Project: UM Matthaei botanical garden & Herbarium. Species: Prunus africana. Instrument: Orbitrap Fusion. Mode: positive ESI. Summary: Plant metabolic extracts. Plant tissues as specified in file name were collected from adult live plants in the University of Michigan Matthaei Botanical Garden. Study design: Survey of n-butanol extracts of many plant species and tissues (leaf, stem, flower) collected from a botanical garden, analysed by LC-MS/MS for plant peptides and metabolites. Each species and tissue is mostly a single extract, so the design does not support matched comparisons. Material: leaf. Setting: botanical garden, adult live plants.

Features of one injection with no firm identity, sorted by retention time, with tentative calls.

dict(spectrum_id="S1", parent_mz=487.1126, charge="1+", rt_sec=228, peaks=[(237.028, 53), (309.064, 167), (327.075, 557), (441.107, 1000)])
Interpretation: Likely metal adduct ion.

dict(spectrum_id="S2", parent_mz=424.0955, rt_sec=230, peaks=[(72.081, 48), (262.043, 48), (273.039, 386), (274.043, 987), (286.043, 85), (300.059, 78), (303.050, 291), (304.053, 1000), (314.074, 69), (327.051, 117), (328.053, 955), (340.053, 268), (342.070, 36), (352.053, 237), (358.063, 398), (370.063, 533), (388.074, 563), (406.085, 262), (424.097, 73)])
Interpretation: The ion is C19H19O11+. The selected precursor is its M+1 isotope peak.

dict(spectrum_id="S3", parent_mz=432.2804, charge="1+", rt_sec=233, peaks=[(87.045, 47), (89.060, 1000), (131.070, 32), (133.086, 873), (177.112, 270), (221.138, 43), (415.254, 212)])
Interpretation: [M+NH4]+ of C18H38O10, probably Nonaethylene glycol, OCCOCCOCCOCCOCCOCCOCCOCCOCCO.
Peaks:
  87.045: C4H7O2+
  89.060: C4H9O2+ (*CCOCCO)
  133.086: C6H13O3+ (*CCOCCOCCO)
  177.112: C8H17O4+ (*CCOCCOCCOCCO)
  221.138: C10H21O5+ (*CCOCCOCCOCCOCCO)
  415.254: C18H39O10+
Chance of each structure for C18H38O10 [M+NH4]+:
  Nonaethylene glycol, OCCOCCOCCOCCOCCOCCOCCOCCOCCO 88%
  none of these 12%

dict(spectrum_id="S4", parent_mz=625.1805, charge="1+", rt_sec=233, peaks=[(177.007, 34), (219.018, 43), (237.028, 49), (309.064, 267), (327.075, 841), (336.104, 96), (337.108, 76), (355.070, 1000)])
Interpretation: Likely siloxane background ion.

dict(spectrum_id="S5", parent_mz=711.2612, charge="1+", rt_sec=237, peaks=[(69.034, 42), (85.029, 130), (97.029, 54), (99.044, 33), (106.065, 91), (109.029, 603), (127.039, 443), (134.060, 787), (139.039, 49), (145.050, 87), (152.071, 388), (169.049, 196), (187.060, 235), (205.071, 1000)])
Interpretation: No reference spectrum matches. Formula candidates: C32H43N2O16+ (97% of fragment height). Assuming C32H43N2O16+: fragment formulas: 205.071 C8H13O6+, 187.060 C8H11O5+, 169.049 C8H9O4+, 152.071 C8H10NO2+, 145.050 C6H9O4+, 139.039 C7H7O3+, 134.060 C8H8NO+, 127.039 C6H7O3+, 109.029 C6H5O2+, 106.065 C7H8N+, 97.029 C5H5O2+, 85.029 C4H5O2+, 69.034 C4H5O+.

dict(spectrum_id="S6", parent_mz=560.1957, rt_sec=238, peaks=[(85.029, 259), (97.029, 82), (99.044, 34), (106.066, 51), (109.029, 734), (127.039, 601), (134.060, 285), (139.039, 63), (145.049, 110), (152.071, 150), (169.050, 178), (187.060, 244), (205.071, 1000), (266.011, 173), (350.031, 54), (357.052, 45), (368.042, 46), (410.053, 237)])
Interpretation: Tentative composition C27H31N2O11+. The selected precursor is its M+1 isotope peak.

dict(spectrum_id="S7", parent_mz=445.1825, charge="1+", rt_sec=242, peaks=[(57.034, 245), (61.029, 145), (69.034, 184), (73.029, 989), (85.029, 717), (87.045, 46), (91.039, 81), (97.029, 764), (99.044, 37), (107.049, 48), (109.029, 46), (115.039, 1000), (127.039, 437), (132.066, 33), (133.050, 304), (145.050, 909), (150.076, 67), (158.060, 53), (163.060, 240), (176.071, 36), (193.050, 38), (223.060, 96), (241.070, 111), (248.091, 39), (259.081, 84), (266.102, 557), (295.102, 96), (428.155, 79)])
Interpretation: Tentatively Vicianin, N#CC(OC1OC(COC2OCC(O)C(O)C2O)C(O)C(O)C1O)c1ccccc1 or a related isomer (C19H25NO10, [M+NH4]+).
Peaks:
  57.034: C3H5O+
  61.029: C2H5O2+
  69.034: C4H5O+
  73.029: C3H5O2+
  85.029: C4H5O2+
  87.045: C4H7O2+
  91.039: C3H7O3+
  97.029: C5H5O2+
  107.049: C7H7O+
  109.029: C6H5O2+
  115.039: C5H7O3+
  127.039: C6H7O3+
  133.050: C5H9O4+
  145.050: C6H9O4+
  150.076: C5H12NO4+
  158.060: C10H8NO+
  163.060: C6H11O5+
  223.060: C11H11O5+
  241.070: C11H13O6+
  259.081: C11H15O7+
  266.102: C13H16NO5+
  295.102: C11H19O9+
  428.155: C19H26NO10+
Chance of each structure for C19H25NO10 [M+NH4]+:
  Vicianin, N#CC(OC1OC(COC2OCC(O)C(O)C2O)C(O)C(O)C1O)c1ccccc1 38%
  N#CCc1ccc(OC2OC(COC3OCC(O)C(O)C3O)C(O)C(O)C2O)cc1 (in silico) 4%
  none of these 58%

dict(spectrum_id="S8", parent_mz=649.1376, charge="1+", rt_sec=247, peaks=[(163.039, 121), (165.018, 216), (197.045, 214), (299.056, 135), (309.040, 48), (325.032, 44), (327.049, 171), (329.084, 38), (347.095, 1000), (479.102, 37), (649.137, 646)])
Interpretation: Tentatively O=c1cc(-c2ccc(O)c(O)c2)oc2cc(O)c(OC3OC(CO)C(O)C(O)C3OC3OC(CO)C(O)C(O)C3O)c(O)c12 or a related isomer (C27H30O17, [M+Na]+).
Peaks:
  163.039: C9H7O3+
  165.018: C8H5O4+
  197.045: C9H9O5+
  299.056: C16H11O6+
  309.040: C17H9O6+
  325.032: C15H10NaO7+
  347.095: C12H20NaO10+
  649.137: C27H30NaO17+ (precursor)

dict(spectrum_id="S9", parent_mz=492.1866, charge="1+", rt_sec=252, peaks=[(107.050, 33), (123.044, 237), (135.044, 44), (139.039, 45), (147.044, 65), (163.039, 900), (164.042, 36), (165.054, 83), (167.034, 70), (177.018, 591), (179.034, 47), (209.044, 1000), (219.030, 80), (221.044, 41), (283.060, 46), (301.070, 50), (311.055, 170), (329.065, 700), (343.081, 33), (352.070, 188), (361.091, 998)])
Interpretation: Tentative composition C24H30NO10+.
Peaks:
  123.044: C7H7O2+
  135.044: C8H7O2+
  139.039: C7H7O3+
  147.044: C9H7O2+
  163.039: C9H7O3+
  165.054: C9H9O3+
  167.034: C8H7O4+
  177.018: C9H5O4+
  179.034: C9H7O4+
  209.044: C10H9O5+
  219.030: C11H7O5+
  283.060: C16H11O5+
  329.065: C17H13O7+
  361.091: C18H17O8+

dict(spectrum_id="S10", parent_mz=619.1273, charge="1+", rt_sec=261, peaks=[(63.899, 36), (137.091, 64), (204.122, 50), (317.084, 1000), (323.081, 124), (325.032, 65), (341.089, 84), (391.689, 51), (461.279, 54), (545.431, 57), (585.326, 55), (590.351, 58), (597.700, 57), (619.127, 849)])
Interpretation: C26H28NaO16+; most likely C26H28O16 as [M+Na]+. No structure assigned.
Peaks:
  317.084: C11H18NaO9+
  325.032: C15H10NaO7+
  619.127: C26H28NaO16+ (precursor)

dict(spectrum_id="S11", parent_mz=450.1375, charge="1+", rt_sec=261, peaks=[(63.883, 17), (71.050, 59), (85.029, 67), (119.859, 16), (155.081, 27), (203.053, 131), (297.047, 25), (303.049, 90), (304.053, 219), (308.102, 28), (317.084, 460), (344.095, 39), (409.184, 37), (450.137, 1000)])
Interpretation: Tentative composition C19H25NNaO10+.
Peaks:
  71.050: C4H7O+
  85.029: C4H5O2+
  203.053: C6H12NaO6+
  303.049: C13H12NaO7+
  317.084: C11H18NaO9+
  450.137: C19H25NNaO10+ (precursor)
Chance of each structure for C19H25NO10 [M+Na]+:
  Vicianin, N#CC(OC1OC(COC2OCC(O)C(O)C2O)C(O)C(O)C1O)c1ccccc1 26%
  none of these 74%

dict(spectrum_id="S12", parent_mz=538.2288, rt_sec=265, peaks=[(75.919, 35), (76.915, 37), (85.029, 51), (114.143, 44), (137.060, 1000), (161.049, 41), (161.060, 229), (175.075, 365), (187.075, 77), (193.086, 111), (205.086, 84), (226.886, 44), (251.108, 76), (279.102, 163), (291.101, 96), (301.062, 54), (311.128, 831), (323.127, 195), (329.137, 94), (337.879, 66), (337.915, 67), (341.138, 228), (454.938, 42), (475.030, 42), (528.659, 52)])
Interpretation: Tentatively COc1cc(C2Oc3c(OC)cc(C=CCO)cc3C2COC2OC(CO)C(O)C(O)C2O)ccc1O or a related isomer (C26H32O11, [M+NH4]+).
Peaks:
  85.029: C4H5O2+
  137.060: C8H9O2+
  161.060: C10H9O2+
  175.075: C11H11O2+
  187.075: C12H11O2+
  193.086: C11H13O3+
  205.086: C12H13O3+
  251.108: C17H15O2+
  279.102: C18H15O3+
  311.128: C19H19O4+
  341.138: C20H21O5+
Chance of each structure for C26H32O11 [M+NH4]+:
  Dehydrodiconiferyl alcohol 4-O-beta-D-glucopyranoside, COc1cc(C2Oc3c(OC)cc(C=CCO)cc3C2CO)ccc1OC1OC(CO)C(O)C(O)C1O 30%
  COc1cc(C2Oc3c(OC)cc(C=CCO)cc3C2COC2OC(CO)C(O)C(O)C2O)ccc1O 5%
  COc1cc(C2Oc3c(OC)cc(C=CCOC4OC(CO)C(O)C(O)C4O)cc3C2CO)ccc1O 5%
  none of these 60%

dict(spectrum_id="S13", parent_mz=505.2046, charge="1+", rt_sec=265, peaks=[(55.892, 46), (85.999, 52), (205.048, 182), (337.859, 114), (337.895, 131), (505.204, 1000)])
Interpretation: Tentative composition C24H34NaO10+.

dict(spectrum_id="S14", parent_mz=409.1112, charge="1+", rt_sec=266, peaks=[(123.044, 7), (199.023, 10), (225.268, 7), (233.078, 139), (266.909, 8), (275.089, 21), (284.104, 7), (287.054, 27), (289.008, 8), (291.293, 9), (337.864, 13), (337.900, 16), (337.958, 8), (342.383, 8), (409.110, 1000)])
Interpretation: The ion is C17H22NaO10+. This scan alone may not settle the call.
Peaks:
  123.044: C7H7O2+
  199.023: C6H8NaO6+
  233.078: C11H14NaO4+
  275.089: C13H16NaO5+
  287.054: C13H12NaO6+
  409.110: C17H22NaO10+ (precursor)

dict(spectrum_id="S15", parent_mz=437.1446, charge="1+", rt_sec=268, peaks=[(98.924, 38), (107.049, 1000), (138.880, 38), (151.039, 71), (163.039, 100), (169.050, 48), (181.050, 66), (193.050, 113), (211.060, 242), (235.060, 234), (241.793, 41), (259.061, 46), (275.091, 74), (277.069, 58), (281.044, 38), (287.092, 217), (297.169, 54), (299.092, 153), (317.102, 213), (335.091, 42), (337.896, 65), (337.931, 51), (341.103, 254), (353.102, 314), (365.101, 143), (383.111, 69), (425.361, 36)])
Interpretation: [M+H]+ of C21H24O10; probably Nothofagin, O=C(CCc1ccc(O)cc1)c1c(O)cc(O)c(C2OC(CO)C(O)C(O)C2O)c1O or a near isomer.
Peaks:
  107.049: C7H7O+
  151.039: C8H7O3+
  163.039: C9H7O3+
  169.050: C8H9O4+
  181.050: C9H9O4+
  193.050: C10H9O4+
  211.060: C10H11O5+
  235.060: C12H11O5+
  259.061: C14H11O5+
  275.091: C15H15O5+
  287.092: C16H15O5+
  299.092: C17H15O5+
  317.102: C17H17O6+
  335.091: C20H15O5+
  341.103: C19H17O6+
  353.102: C20H17O6+
Chance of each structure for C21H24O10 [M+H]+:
  Nothofagin, O=C(CCc1ccc(O)cc1)c1c(O)cc(O)c(C2OC(CO)C(O)C(O)C2O)c1O 46%
  Phloridzin, O=C(CCc1ccc(O)cc1)c1c(O)cc(O)cc1OC1OC(CO)C(O)C(O)C1O 3%
  none of these 51%

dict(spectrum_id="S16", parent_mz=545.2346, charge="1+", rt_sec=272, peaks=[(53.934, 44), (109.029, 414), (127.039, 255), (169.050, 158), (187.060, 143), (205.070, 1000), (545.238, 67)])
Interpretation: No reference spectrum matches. Formula: undetermined. Small ions: 127.039 C6H7O3+, 109.029 C6H5O2+.

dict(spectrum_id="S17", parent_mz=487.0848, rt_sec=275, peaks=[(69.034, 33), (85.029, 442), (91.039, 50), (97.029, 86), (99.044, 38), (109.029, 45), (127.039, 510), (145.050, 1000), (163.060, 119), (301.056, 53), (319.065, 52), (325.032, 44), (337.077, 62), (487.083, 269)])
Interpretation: Tentatively Hyperoside, O=c1c(OC2OC(CO)C(O)C(O)C2O)c(-c2ccc(O)c(O)c2)oc2cc(O)cc(O)c12 or a related isomer (C21H20O12, [M+Na]+).
Peaks:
  85.029: C4H5O2+
  91.039: C3H7O3+
  97.029: C5H5O2+
  109.029: C6H5O2+
  127.039: C6H7O3+
  145.050: C6H9O4+
  163.060: C6H11O5+
  301.056: C12H13O9+
  325.032: C15H10NaO7+
  487.083: C21H20NaO12+ (precursor)
Chance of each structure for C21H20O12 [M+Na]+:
  Hyperoside, O=c1c(OC2OC(CO)C(O)C(O)C2O)c(-c2ccc(O)c(O)c2)oc2cc(O)cc(O)c12 13%
  Isoquercitroside, O=c1c(OC2OC(C(O)CO)C(O)C2O)c(-c2ccc(O)c(O)c2)oc2cc(O)cc(O)c12 3%
  2'-(beta-Glucopyranosyloxy)-3,5,6',7-tetrahydroxyflavone, O=c1c(O)c(-c2c(O)cccc2OC2OC(CO)C(O)C(O)C2O)oc2cc(O)cc(O)c12 3%
  none of these 81%

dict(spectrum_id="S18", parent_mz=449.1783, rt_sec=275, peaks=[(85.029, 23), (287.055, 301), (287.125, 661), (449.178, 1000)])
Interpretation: C21H30NaO9+; most likely C21H30O9 as [M+Na]+. No structure assigned.

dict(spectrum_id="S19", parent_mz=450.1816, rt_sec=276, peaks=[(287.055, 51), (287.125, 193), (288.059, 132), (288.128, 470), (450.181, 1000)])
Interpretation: Tentative composition C21H30NaO9+. The selected precursor is its M+1 isotope peak.
